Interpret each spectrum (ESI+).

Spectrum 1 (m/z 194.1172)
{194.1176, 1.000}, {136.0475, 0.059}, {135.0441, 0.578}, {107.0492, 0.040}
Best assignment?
No confident formula. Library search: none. It comes off at 9.4 min.

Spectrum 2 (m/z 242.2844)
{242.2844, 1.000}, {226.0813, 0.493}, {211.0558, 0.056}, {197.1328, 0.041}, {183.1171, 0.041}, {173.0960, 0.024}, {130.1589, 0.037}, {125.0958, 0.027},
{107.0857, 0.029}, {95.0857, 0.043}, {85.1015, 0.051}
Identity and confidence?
By mass alone: 130.1589 C8H20N+, 85.1015 C6H13+. No confident formula. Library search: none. It comes off at 9.2 min.

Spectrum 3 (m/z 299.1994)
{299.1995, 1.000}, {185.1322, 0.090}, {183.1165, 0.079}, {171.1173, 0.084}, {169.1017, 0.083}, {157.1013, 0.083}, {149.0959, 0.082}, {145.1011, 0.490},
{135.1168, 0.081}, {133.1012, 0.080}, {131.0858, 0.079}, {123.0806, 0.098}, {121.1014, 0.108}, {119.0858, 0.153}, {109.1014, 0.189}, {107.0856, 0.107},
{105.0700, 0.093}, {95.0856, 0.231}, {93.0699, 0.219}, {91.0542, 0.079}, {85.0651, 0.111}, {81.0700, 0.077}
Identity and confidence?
By mass alone: 171.1173 C13H15+, 169.1017 C13H13+, 157.1013 C12H13+, 145.1011 C11H13+, 135.1168 C10H15+, 133.1012 C10H13+, 131.0858 C10H11+, 123.0806 C8H11O+, 121.1014 C9H13+, 119.0858 C9H11+, 109.1014 C8H13+, 107.0856 C8H11+, 105.0700 C8H9+, 95.0856 C7H11+, 93.0699 C7H9+, 91.0542 C7H7+, 85.0651 C5H9O+, 81.0700 C6H9+. No confident formula. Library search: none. It comes off at 9.3 min.

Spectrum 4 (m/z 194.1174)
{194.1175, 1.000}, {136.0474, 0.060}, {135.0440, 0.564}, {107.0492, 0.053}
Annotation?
No confident formula. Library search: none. It comes off at 9.6 min.

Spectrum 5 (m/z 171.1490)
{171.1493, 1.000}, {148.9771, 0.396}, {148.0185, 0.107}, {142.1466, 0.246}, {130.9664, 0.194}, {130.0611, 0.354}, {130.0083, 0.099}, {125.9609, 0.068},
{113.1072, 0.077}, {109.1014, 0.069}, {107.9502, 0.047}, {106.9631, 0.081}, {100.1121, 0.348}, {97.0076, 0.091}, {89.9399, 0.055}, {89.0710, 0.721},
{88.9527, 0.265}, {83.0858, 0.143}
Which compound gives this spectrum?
By mass alone: 113.1072 C6H13N2+, 109.1014 C8H13+, 100.1121 C6H14N+, 89.0710 C3H9N2O+, 83.0858 C6H11+. No confident formula. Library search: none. It comes off at 9.3 min.

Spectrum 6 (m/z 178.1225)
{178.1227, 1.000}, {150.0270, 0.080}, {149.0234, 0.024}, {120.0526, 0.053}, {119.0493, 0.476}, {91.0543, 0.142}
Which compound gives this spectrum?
By mass alone: 91.0543 C7H7+. No confident formula. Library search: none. It comes off at 9.3 min.

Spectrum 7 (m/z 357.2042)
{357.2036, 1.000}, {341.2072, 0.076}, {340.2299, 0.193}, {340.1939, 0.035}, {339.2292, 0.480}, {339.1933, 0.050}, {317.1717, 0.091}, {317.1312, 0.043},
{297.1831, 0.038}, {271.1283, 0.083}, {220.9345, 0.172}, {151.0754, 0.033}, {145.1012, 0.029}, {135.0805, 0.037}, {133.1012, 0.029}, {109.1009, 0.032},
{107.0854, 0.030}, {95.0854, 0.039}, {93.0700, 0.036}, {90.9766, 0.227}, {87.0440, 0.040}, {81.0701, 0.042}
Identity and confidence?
By mass alone: 145.1012 C11H13+, 133.1012 C10H13+, 109.1009 C8H13+, 107.0854 C8H11+, 95.0854 C7H11+, 93.0700 C7H9+, 87.0440 C4H7O2+, 81.0701 C6H9+. No confident formula. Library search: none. It comes off at 9.6 min.

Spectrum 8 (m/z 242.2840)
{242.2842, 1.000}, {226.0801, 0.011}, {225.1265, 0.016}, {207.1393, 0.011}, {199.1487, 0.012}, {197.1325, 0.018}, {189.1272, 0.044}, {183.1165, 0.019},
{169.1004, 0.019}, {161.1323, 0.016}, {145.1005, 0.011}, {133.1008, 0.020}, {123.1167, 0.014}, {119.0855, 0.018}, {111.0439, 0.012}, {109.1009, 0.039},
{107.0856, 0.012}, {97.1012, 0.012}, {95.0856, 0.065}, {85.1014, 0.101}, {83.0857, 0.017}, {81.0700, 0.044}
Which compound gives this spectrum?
By mass alone: 85.1014 C6H13+. No confident formula. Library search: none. It comes off at 9.6 min.

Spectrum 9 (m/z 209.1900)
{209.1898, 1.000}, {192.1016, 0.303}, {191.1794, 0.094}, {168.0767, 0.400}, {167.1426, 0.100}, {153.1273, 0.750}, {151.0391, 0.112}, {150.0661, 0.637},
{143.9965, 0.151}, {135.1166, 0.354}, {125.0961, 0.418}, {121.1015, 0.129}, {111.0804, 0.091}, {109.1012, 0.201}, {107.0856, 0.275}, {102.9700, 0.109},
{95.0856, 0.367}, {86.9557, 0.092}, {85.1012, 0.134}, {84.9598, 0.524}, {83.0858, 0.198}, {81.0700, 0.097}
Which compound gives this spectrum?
By mass alone: 135.1166 C10H15+, 121.1015 C9H13+, 109.1012 C8H13+, 107.0856 C8H11+, 95.0856 C7H11+, 85.1012 C6H13+, 83.0858 C6H11+, 81.0700 C6H9+. No confident formula. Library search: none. It comes off at 9.5 min.

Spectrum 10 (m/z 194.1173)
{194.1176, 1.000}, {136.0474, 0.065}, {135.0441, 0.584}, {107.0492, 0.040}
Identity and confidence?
No confident formula. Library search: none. It comes off at 9.5 min.

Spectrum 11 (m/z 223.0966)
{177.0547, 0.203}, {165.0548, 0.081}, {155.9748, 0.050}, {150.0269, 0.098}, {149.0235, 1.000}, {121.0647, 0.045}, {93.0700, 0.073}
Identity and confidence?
By mass alone: 93.0700 C7H9+. No confident formula. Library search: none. It comes off at 9.4 min.

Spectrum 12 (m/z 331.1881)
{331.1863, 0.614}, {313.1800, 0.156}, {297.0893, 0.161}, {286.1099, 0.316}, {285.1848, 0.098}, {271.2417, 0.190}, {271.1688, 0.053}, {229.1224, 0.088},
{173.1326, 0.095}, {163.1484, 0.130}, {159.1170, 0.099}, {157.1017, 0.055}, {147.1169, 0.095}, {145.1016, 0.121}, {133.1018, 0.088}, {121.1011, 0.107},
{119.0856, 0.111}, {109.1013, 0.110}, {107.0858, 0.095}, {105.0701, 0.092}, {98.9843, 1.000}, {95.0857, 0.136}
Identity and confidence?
By mass alone: 173.1326 C13H17+, 163.1484 C12H19+, 159.1170 C12H15+, 147.1169 C11H15+, 145.1016 C11H13+, 133.1018 C10H13+, 121.1011 C9H13+, 119.0856 C9H11+, 109.1013 C8H13+, 107.0858 C8H11+, 105.0701 C8H9+, 95.0857 C7H11+. No confident formula. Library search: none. It comes off at 9.4 min.

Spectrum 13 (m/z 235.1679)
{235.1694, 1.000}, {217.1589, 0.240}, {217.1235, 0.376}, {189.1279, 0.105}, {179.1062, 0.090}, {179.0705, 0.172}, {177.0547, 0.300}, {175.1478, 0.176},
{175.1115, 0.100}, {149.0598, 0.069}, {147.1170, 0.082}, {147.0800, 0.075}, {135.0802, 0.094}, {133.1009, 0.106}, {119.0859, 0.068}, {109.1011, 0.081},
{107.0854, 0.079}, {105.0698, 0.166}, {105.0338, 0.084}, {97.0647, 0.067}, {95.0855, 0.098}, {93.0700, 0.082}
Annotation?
By mass alone: 147.1170 C11H15+, 133.1009 C10H13+, 119.0859 C9H11+, 109.1011 C8H13+, 107.0854 C8H11+, 105.0698 C8H9+, 95.0855 C7H11+, 93.0700 C7H9+. No confident formula. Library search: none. It comes off at 9.6 min.

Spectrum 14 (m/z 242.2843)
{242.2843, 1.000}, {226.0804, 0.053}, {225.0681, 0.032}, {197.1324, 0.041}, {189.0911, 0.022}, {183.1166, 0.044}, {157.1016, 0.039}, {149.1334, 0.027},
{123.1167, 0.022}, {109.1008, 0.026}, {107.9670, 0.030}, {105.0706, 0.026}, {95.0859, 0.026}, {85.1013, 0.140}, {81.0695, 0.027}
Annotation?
By mass alone: 85.1013 C6H13+. No confident formula. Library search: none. It comes off at 9.4 min.

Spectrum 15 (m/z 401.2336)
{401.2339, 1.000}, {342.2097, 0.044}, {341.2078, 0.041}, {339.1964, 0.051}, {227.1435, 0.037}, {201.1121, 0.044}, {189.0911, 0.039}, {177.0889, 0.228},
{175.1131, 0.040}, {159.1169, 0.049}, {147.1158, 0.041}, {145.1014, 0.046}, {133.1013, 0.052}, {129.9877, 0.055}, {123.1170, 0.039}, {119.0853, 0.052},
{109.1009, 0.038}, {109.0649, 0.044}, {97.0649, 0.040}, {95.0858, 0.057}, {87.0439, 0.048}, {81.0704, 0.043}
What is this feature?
By mass alone: 159.1169 C12H15+, 145.1014 C11H13+, 133.1013 C10H13+, 123.1170 C9H15+, 119.0853 C9H11+, 109.1009 C8H13+, 109.0649 C7H9O+, 97.0649 C6H9O+, 95.0858 C7H11+, 87.0439 C4H7O2+, 81.0704 C6H9+. No confident formula. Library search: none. It comes off at 9.5 min.

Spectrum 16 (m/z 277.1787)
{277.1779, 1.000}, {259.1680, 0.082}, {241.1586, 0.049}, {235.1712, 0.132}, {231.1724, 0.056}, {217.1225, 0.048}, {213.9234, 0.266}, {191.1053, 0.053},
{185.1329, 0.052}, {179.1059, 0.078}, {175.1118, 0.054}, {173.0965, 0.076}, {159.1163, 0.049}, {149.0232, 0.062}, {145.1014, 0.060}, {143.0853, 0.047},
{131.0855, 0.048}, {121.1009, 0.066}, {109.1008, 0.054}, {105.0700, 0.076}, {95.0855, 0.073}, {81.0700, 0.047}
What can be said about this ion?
By mass alone: 159.1163 C12H15+, 145.1014 C11H13+, 143.0853 C11H11+, 131.0855 C10H11+, 121.1009 C9H13+, 109.1008 C8H13+, 105.0700 C8H9+, 95.0855 C7H11+, 81.0700 C6H9+. No confident formula. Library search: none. It comes off at 9.2 min.

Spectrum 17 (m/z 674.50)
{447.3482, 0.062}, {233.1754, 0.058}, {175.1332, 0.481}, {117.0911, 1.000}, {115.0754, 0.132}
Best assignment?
No confident formula. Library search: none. It comes off at 9.4 min.

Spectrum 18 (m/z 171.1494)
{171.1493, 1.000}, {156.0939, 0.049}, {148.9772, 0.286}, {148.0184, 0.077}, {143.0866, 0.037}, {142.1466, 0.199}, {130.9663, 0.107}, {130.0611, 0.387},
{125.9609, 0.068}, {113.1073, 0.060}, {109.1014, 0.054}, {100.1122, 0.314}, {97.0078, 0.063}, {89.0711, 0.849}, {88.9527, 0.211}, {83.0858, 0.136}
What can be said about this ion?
By mass alone: 113.1073 C6H13N2+, 109.1014 C8H13+, 100.1122 C6H14N+, 89.0711 C3H9N2O+, 83.0858 C6H11+. No confident formula. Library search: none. It comes off at 9.4 min.

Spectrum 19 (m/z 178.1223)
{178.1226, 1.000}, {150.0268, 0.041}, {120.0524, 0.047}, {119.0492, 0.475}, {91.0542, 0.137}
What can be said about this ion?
By mass alone: 91.0542 C7H7+. No confident formula. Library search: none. It comes off at 9.6 min.

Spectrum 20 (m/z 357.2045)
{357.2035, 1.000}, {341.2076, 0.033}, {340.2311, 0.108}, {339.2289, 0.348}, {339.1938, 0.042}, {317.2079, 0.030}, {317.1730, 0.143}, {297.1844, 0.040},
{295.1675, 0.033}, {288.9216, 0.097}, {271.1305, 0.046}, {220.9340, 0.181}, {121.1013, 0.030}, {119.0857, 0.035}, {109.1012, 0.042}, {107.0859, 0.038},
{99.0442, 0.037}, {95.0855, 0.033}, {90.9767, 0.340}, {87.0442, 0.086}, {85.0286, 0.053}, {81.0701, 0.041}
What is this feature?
By mass alone: 121.1013 C9H13+, 119.0857 C9H11+, 109.1012 C8H13+, 107.0859 C8H11+, 99.0442 C5H7O2+, 95.0855 C7H11+, 87.0442 C4H7O2+, 85.0286 C4H5O2+, 81.0701 C6H9+. No confident formula. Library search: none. It comes off at 9.5 min.

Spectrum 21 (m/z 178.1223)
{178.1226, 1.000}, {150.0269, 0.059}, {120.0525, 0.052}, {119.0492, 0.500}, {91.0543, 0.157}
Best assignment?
By mass alone: 91.0543 C7H7+. No confident formula. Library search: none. It comes off at 9.5 min.

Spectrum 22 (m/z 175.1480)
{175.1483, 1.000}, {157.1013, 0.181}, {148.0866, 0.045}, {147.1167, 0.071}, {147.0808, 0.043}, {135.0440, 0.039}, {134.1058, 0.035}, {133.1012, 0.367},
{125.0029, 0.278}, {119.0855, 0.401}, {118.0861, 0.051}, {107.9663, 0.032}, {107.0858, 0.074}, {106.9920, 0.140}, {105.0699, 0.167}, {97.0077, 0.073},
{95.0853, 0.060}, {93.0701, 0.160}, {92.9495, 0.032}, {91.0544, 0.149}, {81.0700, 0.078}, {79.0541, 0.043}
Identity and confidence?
By mass alone: 147.1167 C11H15+, 133.1012 C10H13+, 119.0855 C9H11+, 107.0858 C8H11+, 105.0699 C8H9+, 95.0853 C7H11+, 93.0701 C7H9+, 91.0544 C7H7+, 81.0700 C6H9+, 79.0541 C6H7+. No confident formula. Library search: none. It comes off at 9.4 min.

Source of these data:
Source given for the study: environmental samples
Mass spectrometer: Q Exactive
Preparation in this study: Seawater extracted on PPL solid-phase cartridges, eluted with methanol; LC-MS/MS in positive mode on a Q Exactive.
Material: seawater dissolved organic matter
Method: positive mode
Extract: PPL solid-phase extraction
Title: Marine DOM Hawaii K-Bay Survey
MassIVE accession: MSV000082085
